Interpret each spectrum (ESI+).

{"title": "F1", "prec_mz": 455.3161, "precursor_charge": "1+", "msms": {"437.3075": [41.50, "C29H41O3+ (H2O lost)"],"414.2706": 100.00,"413.2673": 63.77,"217.1593": [42.68, "C15H21O+"],"203.1437": [41.58, "C14H19O+"],"201.1646": [40.75, "C15H21+"],"199.1485": [34.30, "C15H19+"],"191.1440": [64.94, "C13H19O+"],"187.1486": [52.59, "C14H19+"],"185.1333": [44.68, "C14H17+"],"175.1489": [47.29, "C13H19+"],"173.1328": [48.97, "C13H17+"],"161.1327": [40.11, "C12H17+"],"159.1172": [55.22, "C12H15+"],"147.1172": [40.16, "C11H15+"],"145.1016": [36.33, "C11H13+"],"123.0810": [35.35, "C8H11O+"],"121.1017": [39.23, "C9H13+"],"119.0861": [32.81, "C9H11+"],"109.1019": [31.64, "C8H13+"],"107.0862": [34.01, "C8H11+"],"95.0862": [43.75, "C7H11+"]}}
Call: Ion formula probably C29H43O4+. Observed at 15.5 min.

{"title": "F2", "prec_mz": 297.2428, "msms": {"279.2332": [89.16, "C18H31O2+ (H2O lost)"],"261.2216": [29.30, "C18H29O+ (2 H2O lost)"],"221.1539": 57.81,"203.1431": 30.22,"163.1121": [79.64, "C11H15O+"],"161.1329": [32.18, "C12H17+"],"149.0602": 36.16,"147.1171": [29.71, "C11H15+"],"135.1176": [32.37, "C10H15+"],"125.0967": [51.95, "C8H13O+"],"123.1171": [34.18, "C9H15+"],"123.0809": [80.18, "C8H11O+"],"121.1017": [52.59, "C9H13+"],"109.1018": [91.26, "C8H13+"],"107.0498": [67.24, "C7H7O+"],"99.0813": [47.56, "C6H11O+"],"95.0862": [100.00, "C7H11+"],"95.0498": [38.33, "C6H7O+"],"83.0863": [33.37, "C6H11+"],"81.0707": [94.04, "C6H9+"],"71.0865": [48.22, "C5H11+"],"67.0552": [38.75, "C5H7+"]}}
Call: Ion formula C18H33O3+; adduct and structure open. A better scan would help confirm this. Observed at 15.4 min.

{"title": "F3", "prec_mz": 474.2972, "msms": {"428.3253": 5.55,"427.3224": 6.54,"410.3149": 5.23,"409.3118": 5.64,"353.2478": 6.27,"246.1493": [34.06, "C15H20NO2+"],"233.1544": [7.13, "C15H21O2+"],"229.1553": [24.88, "C11H21N2O3+"],"218.1543": [40.16, "C14H20NO+"],"217.1592": [8.09, "C15H21O+"],"199.1486": [6.41, "C15H19+"],"191.1436": [8.20, "C13H19O+"],"187.1487": [8.56, "C14H19+"],"185.1331": [9.64, "C14H17+"],"173.1329": [6.26, "C13H17+"],"161.1328": [5.18, "C12H17+"],"149.1330": [5.33, "C11H17+"],"149.0965": [17.59, "C10H13O+"],"135.1173": [6.35, "C10H15+"],"116.0711": [50.49, "C5H10NO2+"],"95.0862": [5.23, "C7H11+"],"86.0972": [100.00, "C5H12N+"]}}
Call: Likely formula C26H39N3O5 ([M+H]+, ion C26H40N3O5+). A better scan would help confirm this. Observed at 14.3 min.

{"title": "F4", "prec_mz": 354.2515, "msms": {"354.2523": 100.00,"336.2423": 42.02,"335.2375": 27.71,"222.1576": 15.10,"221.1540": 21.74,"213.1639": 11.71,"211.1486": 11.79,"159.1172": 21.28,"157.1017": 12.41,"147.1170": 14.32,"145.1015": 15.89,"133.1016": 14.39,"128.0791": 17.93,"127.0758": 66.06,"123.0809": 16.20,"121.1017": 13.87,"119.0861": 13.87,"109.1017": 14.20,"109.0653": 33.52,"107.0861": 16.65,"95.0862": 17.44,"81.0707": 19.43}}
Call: Ion formula C24H33O2+; adduct and structure open. The selected precursor is its M+1 isotope peak. Observed at 14.2 min.

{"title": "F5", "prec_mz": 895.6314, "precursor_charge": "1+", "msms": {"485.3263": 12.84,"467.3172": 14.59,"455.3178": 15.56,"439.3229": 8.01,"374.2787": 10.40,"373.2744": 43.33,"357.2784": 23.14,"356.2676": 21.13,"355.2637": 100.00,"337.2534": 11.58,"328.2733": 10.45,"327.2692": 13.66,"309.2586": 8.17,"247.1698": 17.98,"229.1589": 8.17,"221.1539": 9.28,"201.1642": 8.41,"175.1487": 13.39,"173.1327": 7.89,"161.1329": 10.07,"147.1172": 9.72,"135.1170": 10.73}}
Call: Fragments with one fitting formula: 173.1327 C13H17+, 161.1329 C12H17+, 147.1172 C11H15+, 135.1170 C10H15+. Observed at 14.9 min.

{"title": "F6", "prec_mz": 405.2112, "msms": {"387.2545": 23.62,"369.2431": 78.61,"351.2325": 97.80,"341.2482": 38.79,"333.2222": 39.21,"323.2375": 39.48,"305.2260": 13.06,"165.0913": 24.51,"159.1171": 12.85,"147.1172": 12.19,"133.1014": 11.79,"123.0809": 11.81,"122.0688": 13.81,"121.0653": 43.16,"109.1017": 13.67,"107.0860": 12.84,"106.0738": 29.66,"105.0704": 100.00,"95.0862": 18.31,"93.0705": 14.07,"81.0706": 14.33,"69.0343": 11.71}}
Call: Fragments with one fitting formula: 159.1171 C12H15+, 147.1172 C11H15+, 133.1014 C10H13+, 109.1017 C8H13+, 107.0860 C8H11+, 105.0704 C8H9+, 95.0862 C7H11+, 93.0705 C7H9+, 81.0706 C6H9+, 69.0343 C4H5O+. Observed at 14.8 min.

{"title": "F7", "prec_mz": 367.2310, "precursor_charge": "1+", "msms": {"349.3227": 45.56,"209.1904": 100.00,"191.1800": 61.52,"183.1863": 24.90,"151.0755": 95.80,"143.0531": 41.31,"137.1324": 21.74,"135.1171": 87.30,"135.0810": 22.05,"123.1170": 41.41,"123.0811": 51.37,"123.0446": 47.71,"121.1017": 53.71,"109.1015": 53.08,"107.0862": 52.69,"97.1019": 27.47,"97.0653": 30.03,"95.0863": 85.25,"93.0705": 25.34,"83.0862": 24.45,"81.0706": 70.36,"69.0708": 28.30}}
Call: Fragments with one fitting formula: 137.1324 C10H17+, 135.1171 C10H15+, 123.1170 C9H15+, 123.0811 C8H11O+, 123.0446 C7H7O2+, 121.1017 C9H13+, 109.1015 C8H13+, 107.0862 C8H11+, 97.1019 C7H13+, 97.0653 C6H9O+, 95.0863 C7H11+, 93.0705 C7H9+, 83.0862 C6H11+, 81.0706 C6H9+, 69.0708 C5H9+. Tentative formulas, best first: C21H35O3S+ 0.43. Observed at 15.4 min.

{"title": "F8", "prec_mz": 783.5782, "msms": {"391.2846": [8.01, "C24H39O4+"],"373.2736": 69.68,"357.2788": [55.13, "C24H37O2+"],"356.2665": 4.70,"355.2632": [100.00, "C24H35O2+"],"339.2686": [5.94, "C24H35O+"],"337.2529": [15.15, "C24H33O+"],"327.2686": [13.46, "C23H35O+"],"319.2425": [4.94, "C24H31+"],"309.2580": [7.16, "C23H33+"],"215.1799": [4.43, "C16H23+"],"161.1327": [4.39, "C12H17+"],"159.1171": [5.80, "C12H15+"],"147.1171": [4.12, "C11H15+"],"135.1172": [5.60, "C10H15+"]}}
Call: Ion formula probably C48H79O8+. Observed at 14.9 min.
Structure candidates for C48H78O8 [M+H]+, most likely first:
CC(CCC(=O)O)C1CCC2C3C(O)CC4CC(OC(=O)CCC(C)C5CCC6C7C(O)CC8CC(O)CCC8(C)C7CC(O)C56C)CCC4(C)C3CCC12C: 0.40
CC(CCC(=O)OC1CCC2(C)C(C1)CC(O)C1C2CC(O)C2(C)C(C(C)CCC(=O)O)CCC12)C1CCC2C3CCC4CC(O)CCC4(C)C3CC(O)C12C: 0.06
CC(CCC(=O)OC1CCC2(C)C(C1)CC(O)C1C2CC(O)C2(C)C(C(C)CCC(=O)O)CCC12)C1CCC2C3C(O)CC4CC(O)CCC4(C)C3CCC12C: 0.05
not listed: 0.49

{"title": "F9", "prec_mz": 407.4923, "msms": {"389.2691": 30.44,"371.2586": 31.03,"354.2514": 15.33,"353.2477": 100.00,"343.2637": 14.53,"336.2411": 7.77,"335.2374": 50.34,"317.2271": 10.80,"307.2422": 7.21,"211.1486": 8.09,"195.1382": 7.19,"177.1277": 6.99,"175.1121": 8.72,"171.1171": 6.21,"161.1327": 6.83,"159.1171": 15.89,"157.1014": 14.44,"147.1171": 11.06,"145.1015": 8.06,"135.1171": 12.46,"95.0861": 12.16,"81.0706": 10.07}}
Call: Fragments with one fitting formula: 171.1171 C13H15+, 161.1327 C12H17+, 159.1171 C12H15+, 157.1014 C12H13+, 147.1171 C11H15+, 145.1015 C11H13+, 135.1171 C10H15+, 95.0861 C7H11+, 81.0706 C6H9+. Observed at 14.3 min.

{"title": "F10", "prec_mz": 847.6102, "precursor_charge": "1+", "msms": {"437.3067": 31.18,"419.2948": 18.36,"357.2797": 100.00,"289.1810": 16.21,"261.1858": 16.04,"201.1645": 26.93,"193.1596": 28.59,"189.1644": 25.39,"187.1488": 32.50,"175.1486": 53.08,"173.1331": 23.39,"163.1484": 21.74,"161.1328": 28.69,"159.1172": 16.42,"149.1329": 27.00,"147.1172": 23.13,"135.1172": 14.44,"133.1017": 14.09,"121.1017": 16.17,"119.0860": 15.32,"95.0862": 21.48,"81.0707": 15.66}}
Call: Fragments with one fitting formula: 173.1331 C13H17+, 163.1484 C12H19+, 161.1328 C12H17+, 159.1172 C12H15+, 149.1329 C11H17+, 147.1172 C11H15+, 135.1172 C10H15+, 133.1017 C10H13+, 121.1017 C9H13+, 119.0860 C9H11+, 95.0862 C7H11+, 81.0707 C6H9+. Observed at 15.2 min.

{"title": "F11", "prec_mz": 891.6000, "precursor_charge": "1+", "msms": {"483.3124": [68.60, "C30H43O5+"],"465.3010": [52.83, "C30H41O4+"],"455.3171": [100.00, "C29H43O4+"],"437.3064": [91.06, "C29H41O3+"],"419.2957": [54.59, "C29H39O2+"],"373.2747": [24.77, "C24H37O3+"],"371.2590": [28.15, "C24H35O3+"],"355.2643": [89.21, "C24H35O2+"],"353.2482": [24.35, "C24H33O2+"],"245.1545": [28.20, "C16H21O2+"],"233.1540": [39.40, "C15H21O2+"],"221.1542": [38.45, "C14H21O2+"],"217.1590": [43.16, "C15H21O+"],"199.1486": [27.29, "C15H19+"],"187.1484": [23.63, "C14H19+"],"185.1329": [23.86, "C14H17+"],"175.1487": [41.75, "C13H19+"],"173.1329": [22.11, "C13H17+"],"161.1329": [21.24, "C12H17+"],"159.1171": [36.11, "C12H15+"],"149.0965": [81.49, "C10H13O+"],"109.1017": [19.35, "C8H13+"]}}
Call: Ion formula probably C54H83O10+. Observed at 15.1 min.

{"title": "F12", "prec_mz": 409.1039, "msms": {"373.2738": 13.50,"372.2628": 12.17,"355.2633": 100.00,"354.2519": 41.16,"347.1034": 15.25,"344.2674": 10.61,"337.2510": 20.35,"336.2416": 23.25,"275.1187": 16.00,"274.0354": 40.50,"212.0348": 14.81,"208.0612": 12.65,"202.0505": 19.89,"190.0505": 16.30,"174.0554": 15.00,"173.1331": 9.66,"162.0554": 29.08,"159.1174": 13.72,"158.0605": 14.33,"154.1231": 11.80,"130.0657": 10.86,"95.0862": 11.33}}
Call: Fragments with one fitting formula: 173.1331 C13H17+, 159.1174 C12H15+, 130.0657 C9H8N+, 95.0862 C7H11+. Observed at 14.5 min.

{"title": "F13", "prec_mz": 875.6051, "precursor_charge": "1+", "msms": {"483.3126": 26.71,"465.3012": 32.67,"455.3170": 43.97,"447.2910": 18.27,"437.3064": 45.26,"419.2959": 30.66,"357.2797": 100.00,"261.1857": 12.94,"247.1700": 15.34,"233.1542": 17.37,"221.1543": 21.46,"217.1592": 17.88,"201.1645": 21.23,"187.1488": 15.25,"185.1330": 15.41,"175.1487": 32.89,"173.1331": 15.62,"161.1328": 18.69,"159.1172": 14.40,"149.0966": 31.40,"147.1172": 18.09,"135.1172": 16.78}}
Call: Fragments with one fitting formula: 173.1331 C13H17+, 161.1328 C12H17+, 159.1172 C12H15+, 147.1172 C11H15+, 135.1172 C10H15+. Observed at 15.2 min.

{"title": "F14", "prec_mz": 463.3063, "precursor_charge": "1+", "msms": {"427.2865": [18.81, "C27H39O4+ (2 H2O lost)"],"381.2794": [36.06, "C26H37O2+ (CH6O4 lost)"],"363.2693": [25.56, "C26H35O+"],"297.2222": [27.10, "C21H29O+"],"269.1909": [70.07, "C19H25O+"],"251.1806": [19.46, "C19H23+"],"209.1336": [33.64, "C16H17+"],"161.1329": [18.77, "C12H17+"],"159.1174": [24.96, "C12H15+"],"157.1012": [21.39, "C12H13+"],"147.1171": [42.14, "C11H15+"],"145.1017": [21.57, "C11H13+"],"135.1171": [19.81, "C10H15+"],"133.1015": [28.30, "C10H13+"],"121.1018": [31.76, "C9H13+"],"119.0865": [23.00, "C9H11+"],"113.0966": [100.00, "C7H13O+"],"109.1019": [36.33, "C8H13+"],"107.0861": [24.99, "C8H11+"],"101.0602": [21.70, "C5H9O2+"],"95.0862": [55.32, "C7H11+"],"81.0708": [26.64, "C6H9+"]}}
Call: Ion formula probably C27H43O6+. Observed at 14.7 min.

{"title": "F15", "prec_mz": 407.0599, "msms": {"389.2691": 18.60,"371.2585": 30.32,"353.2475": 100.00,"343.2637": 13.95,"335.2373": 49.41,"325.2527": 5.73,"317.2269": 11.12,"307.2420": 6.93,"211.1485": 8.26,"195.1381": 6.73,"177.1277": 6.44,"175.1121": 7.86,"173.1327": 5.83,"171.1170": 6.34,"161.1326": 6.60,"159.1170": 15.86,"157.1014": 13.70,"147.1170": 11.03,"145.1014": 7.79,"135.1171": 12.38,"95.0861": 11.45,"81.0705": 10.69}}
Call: Fragments with one fitting formula: 173.1327 C13H17+, 171.1170 C13H15+, 161.1326 C12H17+, 159.1170 C12H15+, 157.1014 C12H13+, 147.1170 C11H15+, 145.1014 C11H13+, 135.1171 C10H15+, 95.0861 C7H11+, 81.0705 C6H9+. Observed at 14.3 min.

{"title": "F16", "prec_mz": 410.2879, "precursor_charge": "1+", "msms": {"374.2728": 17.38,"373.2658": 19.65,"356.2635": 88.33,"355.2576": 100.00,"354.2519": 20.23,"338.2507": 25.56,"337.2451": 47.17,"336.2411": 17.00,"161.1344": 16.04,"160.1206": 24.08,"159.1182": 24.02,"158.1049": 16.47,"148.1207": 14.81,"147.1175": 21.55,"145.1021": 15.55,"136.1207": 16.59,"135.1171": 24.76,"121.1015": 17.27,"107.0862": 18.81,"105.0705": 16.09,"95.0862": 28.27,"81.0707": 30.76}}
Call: Fragments with one fitting formula: 159.1182 C12H15+, 147.1175 C11H15+, 145.1021 C11H13+, 135.1171 C10H15+, 121.1015 C9H13+, 107.0862 C8H11+, 105.0705 C8H9+, 95.0862 C7H11+, 81.0707 C6H9+. Observed at 14.3 min.

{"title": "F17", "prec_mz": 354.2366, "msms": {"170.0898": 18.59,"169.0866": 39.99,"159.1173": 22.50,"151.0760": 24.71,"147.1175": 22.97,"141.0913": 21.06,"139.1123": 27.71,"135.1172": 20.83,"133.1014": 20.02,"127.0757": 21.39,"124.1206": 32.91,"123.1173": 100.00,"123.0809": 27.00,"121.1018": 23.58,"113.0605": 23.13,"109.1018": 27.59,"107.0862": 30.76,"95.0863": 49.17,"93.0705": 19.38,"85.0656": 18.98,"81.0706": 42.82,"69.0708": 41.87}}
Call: Ion formula probably C20H33O5+. The selected precursor is its M+1 isotope peak. Observed at 14.7 min.

{"title": "F18", "prec_mz": 425.3382, "precursor_charge": "1+", "msms": {"408.2167": 23.97,"407.3286": [43.73, "C24H43N2O3+ (H2O lost)"],"389.3173": [37.08, "C24H41N2O2+ (2 H2O lost)"],"389.2686": 50.24,"380.2226": 100.00,"371.2604": 20.70,"355.2635": 46.61,"353.2482": 40.45,"335.2375": 24.54,"259.2061": 77.29,"231.2106": 24.40,"159.1174": [22.18, "C12H15+"],"157.0977": [64.16, "C7H13N2O2+"],"133.1018": [24.63, "C10H13+"],"131.1183": [86.23, "C6H15N2O+"],"121.1017": [21.61, "C9H13+"],"119.0859": [25.22, "C9H11+"],"115.0871": [39.92, "C5H11N2O+"],"114.0919": [87.94, "C6H12NO+"],"109.1018": [23.08, "C8H13+"],"95.0863": [32.35, "C7H11+"],"81.0707": [20.97, "C6H9+"]}}
Call: Ion formula probably C24H45N2O4+. Observed at 14.8 min.

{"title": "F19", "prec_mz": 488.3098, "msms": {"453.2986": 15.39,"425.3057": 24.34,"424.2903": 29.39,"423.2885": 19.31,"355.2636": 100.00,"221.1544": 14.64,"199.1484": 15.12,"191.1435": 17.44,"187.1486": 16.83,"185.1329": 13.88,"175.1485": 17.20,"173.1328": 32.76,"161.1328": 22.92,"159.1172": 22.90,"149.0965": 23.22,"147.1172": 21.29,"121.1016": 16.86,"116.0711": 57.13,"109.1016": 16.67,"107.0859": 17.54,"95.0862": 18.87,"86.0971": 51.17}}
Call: Fragments with one fitting formula: 173.1328 C13H17+, 161.1328 C12H17+, 159.1172 C12H15+, 147.1172 C11H15+, 121.1016 C9H13+, 116.0711 C5H10NO2+, 109.1016 C8H13+, 107.0859 C8H11+, 95.0862 C7H11+, 86.0971 C5H12N+. Commonly read as 86.0971 (leucine or isoleucine immonium), though other structures fit. Observed at 14.8 min.

{"title": "F20", "prec_mz": 233.1288, "precursor_charge": "1+", "msms": {"233.1288": [100.00, "C13H17N2O2+ (precursor)"],"215.1433": 3.43,"192.1023": [5.08, "C11H14NO2+ (C2H3N lost)"],"191.1186": [14.70, "C11H15N2O+ (C2H2O lost)"],"190.1105": [1.50, "C11H14N2O+•"],"187.1488": 5.48,"159.1172": [1.64, "C12H15+ (CH2N2O2 lost)"],"145.1015": [1.46, "C11H13+ (C2H4N2O2 lost)"],"133.1014": [2.94, "C10H13+"],"131.0860": [3.43, "C10H11+"],"121.1018": [2.81, "C9H13+"],"111.0446": [1.46, "C6H7O2+"],"109.1017": [13.32, "C8H13+"],"107.0861": [3.46, "C8H11+"],"105.0705": [3.21, "C8H9+"],"97.0655": [1.54, "C6H9O+"],"95.0861": [4.92, "C7H11+"],"93.0705": [3.10, "C7H9+"],"81.0707": [3.95, "C6H9+"],"69.0707": [3.01, "C5H9+"],"67.0551": [2.79, "C5H7+"],"57.0707": [1.52, "C4H9+"]}}
Call: Ion formula probably C13H17N2O2+. Observed at 15.1 min.

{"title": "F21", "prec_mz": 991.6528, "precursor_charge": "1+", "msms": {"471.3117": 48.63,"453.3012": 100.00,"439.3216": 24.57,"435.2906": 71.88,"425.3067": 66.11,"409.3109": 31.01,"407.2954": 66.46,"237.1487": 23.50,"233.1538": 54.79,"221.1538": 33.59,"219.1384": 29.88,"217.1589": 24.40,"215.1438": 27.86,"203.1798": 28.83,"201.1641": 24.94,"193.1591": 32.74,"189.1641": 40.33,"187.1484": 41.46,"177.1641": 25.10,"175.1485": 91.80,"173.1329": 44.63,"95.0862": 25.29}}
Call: Fragments with one fitting formula: 173.1329 C13H17+, 95.0862 C7H11+. Observed at 14.4 min.

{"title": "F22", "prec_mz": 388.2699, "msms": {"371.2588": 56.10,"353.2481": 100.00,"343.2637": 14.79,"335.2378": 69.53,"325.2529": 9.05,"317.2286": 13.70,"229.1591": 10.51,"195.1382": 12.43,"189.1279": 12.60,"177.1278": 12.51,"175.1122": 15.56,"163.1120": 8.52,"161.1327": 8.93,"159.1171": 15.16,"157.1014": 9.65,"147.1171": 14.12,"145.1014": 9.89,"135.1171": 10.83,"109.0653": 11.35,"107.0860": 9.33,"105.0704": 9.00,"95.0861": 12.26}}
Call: Ion formula C20H38NO6+; adduct and structure open. This ion alone may not settle the call. Much of the strong signal is not assigned to this ion. Observed at 14.2 min.

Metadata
Species: Mus musculus
Acquired on: Q-Exactive
Study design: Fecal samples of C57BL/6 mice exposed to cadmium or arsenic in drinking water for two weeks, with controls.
Time: 2 weeks exposure
Material: feces
Strain: C57BL/6
Method: nanoLC Q-Exactive positive DDA
Medium: drinking water
Data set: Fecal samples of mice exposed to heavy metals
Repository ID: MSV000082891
